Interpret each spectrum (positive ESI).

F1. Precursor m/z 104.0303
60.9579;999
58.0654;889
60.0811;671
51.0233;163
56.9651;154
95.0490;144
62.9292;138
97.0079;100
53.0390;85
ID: Not annotated. Eluted at 9.2 min.

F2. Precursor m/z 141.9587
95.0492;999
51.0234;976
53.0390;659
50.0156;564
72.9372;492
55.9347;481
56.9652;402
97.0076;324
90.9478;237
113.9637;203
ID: Likely iron adduct ion: FeC3H4NO2+. Estimated probability 0.97. Eluted at 9.3 min.

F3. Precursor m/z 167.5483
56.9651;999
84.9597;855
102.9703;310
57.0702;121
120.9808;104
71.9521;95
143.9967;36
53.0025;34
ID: Reads as inorganic or metal-containing ion. Estimated probability 0.80. Eluted at 9.3 min.

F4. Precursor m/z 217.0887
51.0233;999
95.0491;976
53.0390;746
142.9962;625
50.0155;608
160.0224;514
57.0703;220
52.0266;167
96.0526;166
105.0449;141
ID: Low-mass fragments fit 95.0491 C6H7O+, 57.0703 C4H9+, 53.0390 C4H5+, 51.0233 C4H3+. Candidate ion formulas, none certain: C10H17O3S+, score 0.30. Eluted at 9.3 min.

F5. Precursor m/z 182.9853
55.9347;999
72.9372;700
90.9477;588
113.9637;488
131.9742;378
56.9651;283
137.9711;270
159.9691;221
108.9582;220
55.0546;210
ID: Reads as inorganic or metal-containing ion. Estimated probability 0.80. Eluted at 9.3 min.

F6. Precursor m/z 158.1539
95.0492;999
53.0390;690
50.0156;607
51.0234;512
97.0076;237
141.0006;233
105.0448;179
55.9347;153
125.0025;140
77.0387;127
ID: Best ion formula, uncertain: C9H20NO+. This spectrum alone may not be enough to confirm it. Some main peaks are unassigned, so the spectrum may be mixed. Eluted at 9.3 min.

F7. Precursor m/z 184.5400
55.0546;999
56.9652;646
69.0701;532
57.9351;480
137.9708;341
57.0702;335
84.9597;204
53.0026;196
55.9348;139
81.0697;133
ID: Reads as inorganic or metal-containing ion. This scan alone may not settle the call. Estimated probability 0.78. Eluted at 9.3 min.

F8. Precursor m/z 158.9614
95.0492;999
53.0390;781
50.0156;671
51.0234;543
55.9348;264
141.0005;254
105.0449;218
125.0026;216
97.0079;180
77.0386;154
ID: Unassigned. Eluted at 9.3 min.

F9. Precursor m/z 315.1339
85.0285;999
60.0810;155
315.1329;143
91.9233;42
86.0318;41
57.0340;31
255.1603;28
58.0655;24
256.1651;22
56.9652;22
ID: Composition C17H19N2O4+; not identified further. This scan alone may not settle the call. Estimated probability 0.93. Eluted at 9.3 min.
Peak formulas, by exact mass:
m/z 315.1329 C17H19N2O4+ precursor
m/z 85.0285 C4H5O2+
m/z 60.0810 C3H10N+

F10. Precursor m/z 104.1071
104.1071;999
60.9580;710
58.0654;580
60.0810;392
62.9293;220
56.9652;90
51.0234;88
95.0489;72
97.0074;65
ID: Composition C5H14NO+; not identified further. Eluted at 9.3 min.

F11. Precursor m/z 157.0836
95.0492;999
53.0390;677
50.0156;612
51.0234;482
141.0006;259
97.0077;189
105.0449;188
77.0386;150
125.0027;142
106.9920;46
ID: Best ion formula, uncertain: C6H14NaO3+. This spectrum alone may not be enough to confirm it. Eluted at 9.3 min.

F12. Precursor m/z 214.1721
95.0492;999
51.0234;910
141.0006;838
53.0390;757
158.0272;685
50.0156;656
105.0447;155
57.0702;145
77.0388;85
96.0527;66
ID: Unknown. Eluted at 9.3 min.

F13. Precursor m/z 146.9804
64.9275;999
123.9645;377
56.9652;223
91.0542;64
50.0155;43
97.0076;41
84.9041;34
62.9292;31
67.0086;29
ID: Reads as inorganic or metal-containing ion. Estimated probability 0.80. Eluted at 9.3 min.

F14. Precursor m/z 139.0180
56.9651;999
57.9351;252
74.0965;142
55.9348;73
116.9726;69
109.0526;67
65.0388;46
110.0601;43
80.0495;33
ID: Reads as inorganic or metal-containing ion. Estimated probability 0.80. Eluted at 9.3 min.

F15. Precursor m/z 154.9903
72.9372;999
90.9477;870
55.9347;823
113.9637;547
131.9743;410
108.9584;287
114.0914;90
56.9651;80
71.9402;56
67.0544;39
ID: Reads as inorganic or metal-containing ion. Estimated probability 0.80. Eluted at 9.4 min.

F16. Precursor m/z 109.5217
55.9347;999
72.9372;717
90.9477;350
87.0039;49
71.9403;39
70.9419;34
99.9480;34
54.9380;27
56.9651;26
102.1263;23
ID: Reads as inorganic or metal-containing ion. Estimated probability 0.80. Eluted at 9.4 min.

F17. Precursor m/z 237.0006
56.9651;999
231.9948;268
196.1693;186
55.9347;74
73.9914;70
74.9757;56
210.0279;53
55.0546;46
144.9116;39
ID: Likely calcium adduct ion: CaC8H9N2O2S+. Estimated probability 0.56. Eluted at 9.4 min.

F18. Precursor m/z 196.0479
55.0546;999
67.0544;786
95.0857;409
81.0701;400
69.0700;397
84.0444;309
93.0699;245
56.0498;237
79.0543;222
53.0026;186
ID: Low-mass fragments fit 84.0444 C4H6NO+, 56.0498 C3H6N+. Eluted at 9.4 min.

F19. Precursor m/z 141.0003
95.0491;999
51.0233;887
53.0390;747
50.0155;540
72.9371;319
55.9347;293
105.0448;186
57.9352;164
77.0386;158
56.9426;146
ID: Composition C6H5O2S+; not identified further. Estimated probability 1.00. Eluted at 9.4 min.
Peak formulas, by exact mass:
m/z 77.0386 C6H5+ (O2S lost)
m/z 53.0390 C4H5+ (C2O2S lost)
m/z 51.0233 C4H3+ (C2H2O2S lost)
m/z 50.0155 C4H2+•

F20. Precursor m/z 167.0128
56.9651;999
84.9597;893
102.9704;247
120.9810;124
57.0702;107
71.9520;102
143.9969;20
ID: Reads as inorganic or metal-containing ion. Estimated probability 0.80. Eluted at 9.4 min.

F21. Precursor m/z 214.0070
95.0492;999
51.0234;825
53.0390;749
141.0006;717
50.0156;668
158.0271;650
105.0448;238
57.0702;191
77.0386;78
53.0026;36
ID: No confident match or formula. Eluted at 9.4 min.

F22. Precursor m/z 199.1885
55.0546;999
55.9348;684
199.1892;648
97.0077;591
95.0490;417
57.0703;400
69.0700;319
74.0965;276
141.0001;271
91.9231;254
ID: Likely formula C12H23NO ([M+H]+, ion C12H24NO+). What was isolated is the M+1 isotope of that ion. Estimated probability 0.92. Eluted at 9.5 min.

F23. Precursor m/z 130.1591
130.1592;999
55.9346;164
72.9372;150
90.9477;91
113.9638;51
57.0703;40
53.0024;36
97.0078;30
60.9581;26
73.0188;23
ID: Best ion formula, uncertain: C8H20N+. Eluted at 9.5 min.

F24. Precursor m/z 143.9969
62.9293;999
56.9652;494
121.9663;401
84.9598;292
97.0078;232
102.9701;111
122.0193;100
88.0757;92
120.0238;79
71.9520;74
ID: Reads as inorganic or metal-containing ion. Estimated probability 0.80. Eluted at 9.5 min.

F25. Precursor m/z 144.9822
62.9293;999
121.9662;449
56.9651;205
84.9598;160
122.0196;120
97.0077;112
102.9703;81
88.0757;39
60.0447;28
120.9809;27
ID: Reads as inorganic or metal-containing ion. This scan alone may not settle the call. Estimated probability 0.78. Eluted at 9.5 min.

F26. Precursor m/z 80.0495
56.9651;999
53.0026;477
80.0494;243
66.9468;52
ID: Best ion formula, uncertain: C5H6N+. Some main peaks are unassigned, so the spectrum may be mixed. Eluted at 9.5 min.

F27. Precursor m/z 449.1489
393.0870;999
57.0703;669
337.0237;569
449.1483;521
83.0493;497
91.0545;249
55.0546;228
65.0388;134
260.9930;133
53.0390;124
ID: [M+H]+ of C19H30O8P2; best candidate, uncertain: CC(C)(C)c1ccc(OP2(=O)OCC3(COP(=O)(O)OC3)CO2)c(C(C)(C)C)c1. Estimated probability 0.56. Eluted at 9.5 min.
Peak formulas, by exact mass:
m/z 449.1483 C19H31O8P2+ precursor
m/z 393.0870 C15H23O8P2+ (C4H8 lost)
m/z 337.0237 C11H15O8P2+
m/z 260.9930 C5H11O8P2+
m/z 91.0545 C7H7+
m/z 83.0493 C5H7O+
m/z 65.0388 C5H5+
m/z 57.0703 C4H9+
m/z 55.0546 C4H7+
m/z 53.0390 C4H5+
Ranked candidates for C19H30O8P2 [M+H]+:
CC(C)(C)c1ccc(OP2(=O)OCC3(COP(=O)(O)OC3)CO2)c(C(C)(C)C)c1 (0.56)
none of these (0.44)

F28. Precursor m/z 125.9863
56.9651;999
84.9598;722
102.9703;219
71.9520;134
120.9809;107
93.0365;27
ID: Reads as inorganic or metal-containing ion. Estimated probability 0.80. Eluted at 9.5 min.

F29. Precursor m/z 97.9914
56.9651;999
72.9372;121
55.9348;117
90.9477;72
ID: Reads as inorganic or metal-containing ion. Estimated probability 0.80. Eluted at 9.5 min.

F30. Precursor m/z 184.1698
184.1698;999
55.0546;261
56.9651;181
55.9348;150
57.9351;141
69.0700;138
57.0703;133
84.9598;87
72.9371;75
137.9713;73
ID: Best ion formula, uncertain: C11H22NO+. Eluted at 9.5 min.

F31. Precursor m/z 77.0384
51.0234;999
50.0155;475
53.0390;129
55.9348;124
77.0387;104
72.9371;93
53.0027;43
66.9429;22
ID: [M+H-H2O]+ of C6H6O; best candidate, uncertain: Phenol, Oc1ccccc1. Estimated probability 0.68. Eluted at 9.5 min.
Peak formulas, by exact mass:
m/z 77.0387 C6H5+ precursor
m/z 51.0234 C4H3+ (C2H2 lost)
m/z 50.0155 C4H2+•
Ranked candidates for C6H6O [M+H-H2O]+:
Phenol, Oc1ccccc1 (0.68)
none of these (0.32)

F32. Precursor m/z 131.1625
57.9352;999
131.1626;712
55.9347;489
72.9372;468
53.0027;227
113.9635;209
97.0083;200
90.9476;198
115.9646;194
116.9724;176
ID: Reads as inorganic or metal-containing ion. Estimated probability 0.80. Eluted at 9.5 min.

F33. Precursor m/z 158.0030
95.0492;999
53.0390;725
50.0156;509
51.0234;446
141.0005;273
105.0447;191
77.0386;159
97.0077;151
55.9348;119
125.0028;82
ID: No annotation. Eluted at 9.5 min.

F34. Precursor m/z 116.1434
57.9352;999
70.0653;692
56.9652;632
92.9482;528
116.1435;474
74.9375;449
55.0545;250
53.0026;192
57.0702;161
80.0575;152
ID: Mass differences fit C3H9N to 57.0702. Low-mass fragments fit 57.0702 C4H9+. Eluted at 9.6 min.

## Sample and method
Sample origin: Homo sapiens
MS platform: Q Exactive
This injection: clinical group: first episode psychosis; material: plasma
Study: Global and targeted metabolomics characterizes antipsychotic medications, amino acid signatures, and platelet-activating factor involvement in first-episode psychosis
